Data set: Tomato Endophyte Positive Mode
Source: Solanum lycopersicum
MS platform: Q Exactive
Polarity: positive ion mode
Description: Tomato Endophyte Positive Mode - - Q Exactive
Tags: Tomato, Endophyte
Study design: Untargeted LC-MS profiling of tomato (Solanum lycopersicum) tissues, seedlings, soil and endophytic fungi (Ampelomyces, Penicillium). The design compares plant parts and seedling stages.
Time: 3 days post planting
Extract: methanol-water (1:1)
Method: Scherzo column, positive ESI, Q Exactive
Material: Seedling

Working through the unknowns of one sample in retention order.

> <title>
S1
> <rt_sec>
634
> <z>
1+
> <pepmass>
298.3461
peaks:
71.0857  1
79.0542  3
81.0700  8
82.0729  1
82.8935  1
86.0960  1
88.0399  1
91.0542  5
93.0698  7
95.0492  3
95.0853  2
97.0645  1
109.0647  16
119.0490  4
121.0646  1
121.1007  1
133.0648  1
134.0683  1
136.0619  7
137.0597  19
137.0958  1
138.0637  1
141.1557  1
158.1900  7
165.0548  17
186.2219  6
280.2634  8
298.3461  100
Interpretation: Small ions: 158.1900 C10H24N+, 95.0853 C7H11+, 95.0492 C6H7O+, 93.0698 C7H9+, 91.0542 C7H7+, 88.0399 C3H6NO2+, 81.0700 C6H9+, 79.0542 C6H7+, 71.0857 C5H11+.

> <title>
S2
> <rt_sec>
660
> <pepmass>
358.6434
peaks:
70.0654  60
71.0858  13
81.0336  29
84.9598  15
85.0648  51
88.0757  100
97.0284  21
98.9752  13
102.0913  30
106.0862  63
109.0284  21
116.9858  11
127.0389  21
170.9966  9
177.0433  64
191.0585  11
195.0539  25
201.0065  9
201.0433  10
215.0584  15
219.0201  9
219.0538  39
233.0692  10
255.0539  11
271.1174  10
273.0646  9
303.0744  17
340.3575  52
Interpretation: Small ions: 127.0389 C6H7O3+, 109.0284 C6H5O2+, 106.0862 C4H12NO2+, 102.0913 C5H12NO+, 97.0284 C5H5O2+, 88.0757 C4H10NO+, 85.0648 C5H9O+, 81.0336 C5H5O+, 71.0858 C5H11+, 70.0654 C4H8N+.

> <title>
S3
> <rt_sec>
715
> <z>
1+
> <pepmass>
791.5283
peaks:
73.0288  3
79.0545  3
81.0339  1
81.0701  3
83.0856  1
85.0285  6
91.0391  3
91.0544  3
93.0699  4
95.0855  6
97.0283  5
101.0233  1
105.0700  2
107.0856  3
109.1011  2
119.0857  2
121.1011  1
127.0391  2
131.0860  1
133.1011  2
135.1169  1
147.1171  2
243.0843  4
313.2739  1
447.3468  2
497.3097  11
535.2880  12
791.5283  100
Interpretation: Small ions: 147.1171 C11H15+, 135.1169 C10H15+, 133.1011 C10H13+, 131.0860 C10H11+, 127.0391 C6H7O3+, 121.1011 C9H13+, 119.0857 C9H11+, 109.1011 C8H13+, 107.0856 C8H11+, 105.0700 C8H9+, 101.0233 C4H5O3+, 97.0283 C5H5O2+, 95.0855 C7H11+, 93.0699 C7H9+, 91.0544 C7H7+, 91.0391 C3H7O3+, 85.0285 C4H5O2+, 83.0856 C6H11+, 81.0701 C6H9+, 81.0339 C5H5O+, 79.0545 C6H7+, 73.0288 C3H5O2+.

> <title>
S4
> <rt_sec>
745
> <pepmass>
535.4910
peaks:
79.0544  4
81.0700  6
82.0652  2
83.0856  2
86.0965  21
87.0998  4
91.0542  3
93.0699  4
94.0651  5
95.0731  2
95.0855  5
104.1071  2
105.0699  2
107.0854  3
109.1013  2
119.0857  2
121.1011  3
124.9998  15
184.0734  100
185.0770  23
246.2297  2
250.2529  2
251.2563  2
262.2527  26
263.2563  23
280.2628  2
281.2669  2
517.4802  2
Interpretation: Small ions: 95.0855 C7H11+, 94.0651 C6H8N+, 86.0965 C5H12N+, 81.0700 C6H9+.

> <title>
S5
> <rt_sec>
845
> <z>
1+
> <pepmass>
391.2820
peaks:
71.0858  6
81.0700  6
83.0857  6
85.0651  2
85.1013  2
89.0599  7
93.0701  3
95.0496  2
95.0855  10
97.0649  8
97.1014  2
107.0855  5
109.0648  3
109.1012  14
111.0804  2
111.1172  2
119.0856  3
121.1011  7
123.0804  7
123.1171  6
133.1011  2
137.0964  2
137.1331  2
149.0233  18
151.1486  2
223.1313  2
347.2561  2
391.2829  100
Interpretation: Tentative composition C22H40NaO4+. Estimated probability 0.56.
Fragment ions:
- m/z 391.2829 C22H40NaO4+ precursor
- m/z 347.2561 C20H36NaO3+ loss of C2H4O
- m/z 223.1313 C11H20NaO3+ loss of C11H20O
- m/z 151.1486 C11H19+
- m/z 137.1331 C10H17+
- m/z 137.0964 C9H13O+
- m/z 133.1011 C10H13+
- m/z 123.1171 C9H15+
- m/z 123.0804 C8H11O+
- m/z 121.1011 C9H13+
- m/z 119.0856 C9H11+
- m/z 111.1172 C8H15+
- m/z 111.0804 C7H11O+
- m/z 109.1012 C8H13+
- m/z 109.0648 C7H9O+
- m/z 107.0855 C8H11+
- m/z 97.1014 C7H13+
- m/z 97.0649 C6H9O+
- m/z 95.0855 C7H11+
- m/z 95.0496 C6H7O+
- m/z 93.0701 C7H9+
- m/z 85.1013 C6H13+
- m/z 85.0651 C5H9O+
- m/z 83.0857 C6H11+
- m/z 81.0700 C6H9+
- m/z 71.0858 C5H11+
Structure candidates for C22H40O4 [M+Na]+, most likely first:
- CCCCCC1OC1CC1OC1CCCCCCCCCC(=O)OCC: 0.19
- none of these: 0.81

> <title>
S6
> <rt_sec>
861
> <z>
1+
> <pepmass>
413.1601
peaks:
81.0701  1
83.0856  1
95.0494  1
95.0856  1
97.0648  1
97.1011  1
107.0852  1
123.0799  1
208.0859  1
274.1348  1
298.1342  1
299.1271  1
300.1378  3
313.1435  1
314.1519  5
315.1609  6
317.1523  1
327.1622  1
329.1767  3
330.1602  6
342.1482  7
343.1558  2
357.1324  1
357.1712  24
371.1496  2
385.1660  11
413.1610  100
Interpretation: Neutral losses: CO to 385.1660. Small ions: 81.0701 C6H9+. Tentative formulas, best first: C24H21N4O3+ (score 0.31, explains 97%).

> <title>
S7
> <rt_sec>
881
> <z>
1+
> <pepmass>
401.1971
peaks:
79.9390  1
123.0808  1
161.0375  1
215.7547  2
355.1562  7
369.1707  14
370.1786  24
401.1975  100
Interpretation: Neutral losses: CH4O to 369.1707, C2H6O to 355.1562. Tentative formulas, best first: C24H25N4O2+ (score 0.69, explains 79%). If right, neutral C24H24N4O2, [M+H]+. If C24H25N4O2+: fragment formulas: 369.1707 C23H21N4O+, 355.1562 C22H19N4O+, 123.0808 C8H11O+.

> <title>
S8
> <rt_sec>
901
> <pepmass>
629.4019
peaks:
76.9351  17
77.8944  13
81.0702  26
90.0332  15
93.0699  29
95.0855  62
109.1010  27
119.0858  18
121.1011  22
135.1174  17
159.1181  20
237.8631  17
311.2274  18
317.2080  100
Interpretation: Small ions: 135.1174 C10H15+, 121.1011 C9H13+, 119.0858 C9H11+, 109.1010 C8H13+, 95.0855 C7H11+, 93.0699 C7H9+, 90.0332 C6H4N+, 81.0702 C6H9+.
